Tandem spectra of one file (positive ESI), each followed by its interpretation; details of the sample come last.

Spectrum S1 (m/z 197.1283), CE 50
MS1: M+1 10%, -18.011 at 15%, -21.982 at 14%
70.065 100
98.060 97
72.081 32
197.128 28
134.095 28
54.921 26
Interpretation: Ion C10H17N2O2+, likely [M+H]+ of C10H16N2O2; structure open. (p = 0.79). Elutes at 1134 s.
Candidates for C10H18N2O3 [M+H-H2O]+, with the chance of each: 15% Valylproline, CC(C)C(N)C(=O)N1CCCC1C(=O)O; 85% other

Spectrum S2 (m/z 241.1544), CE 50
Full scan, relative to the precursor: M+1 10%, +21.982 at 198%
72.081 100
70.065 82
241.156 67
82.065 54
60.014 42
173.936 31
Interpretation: Ion C12H21N2O3+, likely [M+H]+ of C12H20N2O3; structure open. (p = 0.72). Elutes at 1134 s.

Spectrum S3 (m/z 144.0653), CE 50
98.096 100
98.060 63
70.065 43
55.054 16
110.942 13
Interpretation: Mass differences fit CH2O2 to 98.060, C2H2O3 to 70.065. Ion C6H10NO3+, likely [M+H]+ of C6H9NO3; structure open. (p = 0.90) The spectrum may be mixed. Elutes at 1134 s.

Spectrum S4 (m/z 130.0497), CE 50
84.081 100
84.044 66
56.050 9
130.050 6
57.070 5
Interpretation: Mass differences fit CH2O2 to 84.044. The ion is C5H8NO3+. Some main peaks are unassigned, so the spectrum may be mixed. The spectrum may be mixed. Elutes at 1135 s.

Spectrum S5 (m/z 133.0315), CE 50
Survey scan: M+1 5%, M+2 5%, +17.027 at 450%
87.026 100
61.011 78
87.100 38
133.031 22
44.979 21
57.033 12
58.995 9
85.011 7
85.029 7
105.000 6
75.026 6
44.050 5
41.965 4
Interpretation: Mass differences fit CH2O2 to 87.026. Ion C5H9O2S+, likely [M+H]+ of C5H8O2S; structure open. (p = 0.73). Elutes at 1135 s.
Candidates for C5H8O2S [M+H]+, with the chance of each: 19% 3-methylsulfanyloxolan-2-one, CSC1CCOC1=O; 81% other

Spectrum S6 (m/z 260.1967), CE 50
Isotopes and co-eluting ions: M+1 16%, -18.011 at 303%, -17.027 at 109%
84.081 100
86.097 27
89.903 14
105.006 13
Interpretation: Ion formula probably C12H26N3O3+. (p = 0.61). Elutes at 1135 s.

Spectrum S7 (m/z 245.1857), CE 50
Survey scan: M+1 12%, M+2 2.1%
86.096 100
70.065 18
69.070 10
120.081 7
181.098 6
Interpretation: Tentatively H-Leu-Ile-OH, CCC(C)C(NC(=O)C(N)CC(C)C)C(=O)O or a related isomer (C12H24N2O3, [M+H]+). (p = 0.58). Elutes at 1136 s.

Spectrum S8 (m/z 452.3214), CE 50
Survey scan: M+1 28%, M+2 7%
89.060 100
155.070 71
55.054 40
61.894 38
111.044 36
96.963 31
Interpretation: Likely Bis[2-(2-butoxyethoxy)ethyl] hexandioate, CCCCOCCOCCOC(=O)CCCCC(=O)OCCOCCOCCCC or a close isomer (C22H42O8, [M+NH4]+). (p = 0.84). Elutes at 1136 s.
Candidates for C22H42O8 [M+NH4]+, with the chance of each: 43% Bis[2-(2-butoxyethoxy)ethyl] hexandioate, CCCCOCCOCCOC(=O)CCCCC(=O)OCCOCCOCCCC; 4% bis[2-[2-(2-methylpropoxy)ethoxy]ethyl] hexanedioate, CC(C)COCCOCCOC(=O)CCCCC(=O)OCCOCCOCC(C)C; 53% other

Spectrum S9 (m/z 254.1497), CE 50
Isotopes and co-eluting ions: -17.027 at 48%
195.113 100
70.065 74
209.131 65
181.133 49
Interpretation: Ion formula probably C12H20N3O3+. This scan alone may not settle the call. (p = 0.69). Elutes at 1136 s.

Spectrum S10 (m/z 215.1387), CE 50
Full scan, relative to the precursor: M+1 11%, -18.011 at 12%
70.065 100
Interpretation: Likely H-Pro-Val-OH, CC(C)C(NC(=O)C1CCCN1)C(=O)O or a close isomer (C10H18N2O3, [M+H]+). (p = 0.78). Elutes at 1137 s.
Candidates for C10H18N2O3 [M+H]+, with the chance of each: 78% H-Pro-Val-OH, CC(C)C(NC(=O)C1CCCN1)C(=O)O; 22% other

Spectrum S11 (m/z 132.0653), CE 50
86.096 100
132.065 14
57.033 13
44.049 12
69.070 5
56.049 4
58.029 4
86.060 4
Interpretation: The ion is C5H10NO3+. Some main peaks are unassigned, so the spectrum may be mixed. The spectrum may be mixed. Elutes at 1137 s.

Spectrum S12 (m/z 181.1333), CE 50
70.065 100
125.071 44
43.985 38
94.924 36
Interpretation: Mass differences fit C4H8 to 125.071. Ion C10H17N2O+, likely [M+H]+ of C10H16N2O; structure open. (p = 0.80) The spectrum may be mixed. Elutes at 1137 s.

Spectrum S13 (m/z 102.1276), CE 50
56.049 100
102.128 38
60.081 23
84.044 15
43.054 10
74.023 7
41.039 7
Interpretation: Ion C6H16N+, likely [M+H]+ of C6H15N; structure open. The spectrum may be mixed. Elutes at 1138 s.

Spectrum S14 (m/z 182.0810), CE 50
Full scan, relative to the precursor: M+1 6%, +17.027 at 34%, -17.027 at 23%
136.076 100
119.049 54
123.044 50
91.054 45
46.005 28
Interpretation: Mass differences fit CH2O2 to 136.076. Tentatively Tyrosine, NC(Cc1ccc(O)cc1)C(=O)O or a related isomer (C9H11NO3, [M+H]+). (p = 0.53). Elutes at 1138 s.
Candidates for C9H11NO3 [M+H]+, with the chance of each: 37% Tyrosine, NC(Cc1ccc(O)cc1)C(=O)O; 4% 3-Hydroxyphenylalanine, NC(Cc1cccc(O)c1)C(=O)O; 3% o-Tyrosine, NC(Cc1ccccc1O)C(=O)O; 56% other

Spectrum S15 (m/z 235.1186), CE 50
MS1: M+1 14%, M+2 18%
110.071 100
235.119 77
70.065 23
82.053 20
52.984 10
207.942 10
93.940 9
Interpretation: Likely Cyclo(his-pro), O=C1C(Cc2cnc[nH]2)N=C(O)C2CCCN12 (C11H14N4O2, [M+H]+). (p = 0.83). Elutes at 1138 s.
Candidates for C11H14N4O2 [M+H]+, with the chance of each: 83% Cyclo(his-pro), O=C1C(Cc2cnc[nH]2)N=C(O)C2CCCN12; 17% other

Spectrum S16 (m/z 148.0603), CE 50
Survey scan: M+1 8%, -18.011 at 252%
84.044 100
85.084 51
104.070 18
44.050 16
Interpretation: Mass differences fit CO2 to 104.070, CH2O2 + H2O to 84.044. Ion C5H10NO4+, likely [M+H]+ of C5H9NO4; structure open. (p = 0.83). Elutes at 1138 s.
Candidates for C5H9NO4 [M+H]+, with the chance of each: 30% glutamic acid, NC(CCC(=O)O)C(=O)O; 4% 3-hydroxypropionyl glycine, O=C(O)CNC(=O)CCO (in silico); 66% other

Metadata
Sample origin: Escherichia coli
Instrument: Thermo Orbitrap Exploris 240
Strain: clinical isolate
Treatment: untreated growth control
Time: 2 h
Material: culture supernatant
Sample: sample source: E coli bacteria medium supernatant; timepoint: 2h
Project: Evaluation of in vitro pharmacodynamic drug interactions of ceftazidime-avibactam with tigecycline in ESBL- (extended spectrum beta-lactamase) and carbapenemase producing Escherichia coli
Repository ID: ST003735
